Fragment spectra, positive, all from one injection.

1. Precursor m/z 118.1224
Strong [over 50%]: [58.0656 [C3H8N+ (loss of C3H8O)] 59.0734]
Medium [15 to 50%]: [44.0500 [C2H6N+ (loss of C4H10O)]]
Weak [up to 15%]: [45.0346 46.0655 70.0658 72.0813 [C4H10N+ (loss of C2H6O)] 74.0957 88.0412 100.1121 [C6H14N+ (loss of H2O)] 118.1210]
ID: Likely N,N-Diethylethanolamine, CCN(CC)CCO (C6H15NO, [M+H]+). Estimated probability 0.80.
Candidates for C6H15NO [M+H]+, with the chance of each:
  N,N-Diethylethanolamine, CCN(CC)CCO 80%
  something else 20%

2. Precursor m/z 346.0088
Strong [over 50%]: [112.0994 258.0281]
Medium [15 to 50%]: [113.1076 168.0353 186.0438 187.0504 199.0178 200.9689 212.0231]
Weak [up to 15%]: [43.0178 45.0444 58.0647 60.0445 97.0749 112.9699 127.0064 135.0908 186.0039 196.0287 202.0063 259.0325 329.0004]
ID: Fragments with one fitting formula: 135.0908 C8H11N2+, 113.1076 C6H13N2+, 60.0445 C2H6NO+, 58.0647 C3H8N+, 43.0178 C2H3O+.

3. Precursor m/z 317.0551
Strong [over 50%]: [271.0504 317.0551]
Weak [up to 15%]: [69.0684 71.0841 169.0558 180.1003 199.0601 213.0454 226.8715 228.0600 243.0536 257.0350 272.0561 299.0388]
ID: Candidate ion formulas, none certain: C10H13N4O6S+ 0.20. Mass differences fit CH2O2 to 271.0504, C2H4O2 to 257.0350, C2H2O3 to 243.0536.

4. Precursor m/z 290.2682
Strong [over 50%]: [242.2466 [C15H32NO+ (loss of CH4O2)] 290.2690 [C16H36NO3+ precursor]]
Medium [15 to 50%]: [88.0741 122.0823]
Weak [up to 15%]: [56.0460 58.0666 71.0857 74.0610 [C3H8NO+] 85.1011 [C6H13+] 86.0603 [C4H8NO+] 98.9695 99.9705 114.9707 119.0897 123.0751 152.0654 242.2174 242.7290 258.0726]
ID: Likely formula C16H35NO3 ([M+H]+, ion C16H36NO3+). Estimated probability 0.72.

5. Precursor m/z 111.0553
Strong [over 50%]: [56.0501 [C3H6N+ (loss of C2HNO)] 82.0530 83.0607 [C4H7N2+ (loss of CO)]]
Medium [15 to 50%]: [55.0425 81.0439 [C4H5N2+ (loss of CH2O)] 84.0625 111.0571]
Weak [up to 15%]: [41.0404 43.0184 [C2H3O+ (loss of C3H4N2)] 55.0172 55.0636 57.0537 67.0537 77.0372 93.0444 94.0461]
ID: Likely Imidazole-4-acetaldehyde, O=CCc1c[nH]cn1 (C5H6N2O, [M+H]+). Likely class: Azoles. Estimated probability 0.80.
Candidates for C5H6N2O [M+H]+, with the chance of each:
  Imidazole-4-acetaldehyde, O=CCc1c[nH]cn1 80%
  something else 20%

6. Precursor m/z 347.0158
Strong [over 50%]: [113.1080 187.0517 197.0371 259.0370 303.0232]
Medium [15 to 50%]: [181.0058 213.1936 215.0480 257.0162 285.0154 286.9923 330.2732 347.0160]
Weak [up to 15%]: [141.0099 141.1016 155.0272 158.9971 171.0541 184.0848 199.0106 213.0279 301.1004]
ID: Fragments with one fitting formula: 113.1080 C6H13N2+.

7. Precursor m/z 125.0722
Strong [over 50%]: [42.0344 [C2H4N+ (loss of C4H5NO)] 84.0451 [C4H6NO+ (loss of C2H3N)] 107.0610 [C6H7N2+ (loss of H2O)]]
Medium [15 to 50%]: [69.0319 83.0597 [C4H7N2+ (loss of C2H2O)] 96.0438 [C5H6NO+ (loss of CH3N)] 108.0802 110.0837]
Weak [up to 15%]: [77.0378 96.0911 107.1042 108.1230]
ID: Best ion formula, uncertain: C6H9N2O+. Estimated probability 0.75.

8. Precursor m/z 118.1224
Strong [over 50%]: [58.0657 [C3H8N+ (loss of C3H8O)] 59.0734]
Medium [15 to 50%]: [44.0504 [C2H6N+ (loss of C4H10O)]]
Weak [up to 15%]: [45.0339 [C2H5O+ (loss of C4H11N)] 72.0810 [C4H10N+ (loss of C2H6O)] 74.0968 [C4H12N+ (loss of C2H4O)] 86.0958 100.1123 [C6H14N+ (loss of H2O)] 118.1220 [C6H16NO+ precursor]]
ID: Likely N,N-Diethylethanolamine, CCN(CC)CCO (C6H15NO, [M+H]+). Estimated probability 0.80.
Candidates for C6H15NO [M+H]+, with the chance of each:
  N,N-Diethylethanolamine, CCN(CC)CCO 80%
  something else 20%

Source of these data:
Species: Homo sapiens
Instrument: 6545 Q-TOF LC/MS
Project: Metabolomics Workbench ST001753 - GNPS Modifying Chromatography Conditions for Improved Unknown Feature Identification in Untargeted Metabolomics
Tags: GNPS
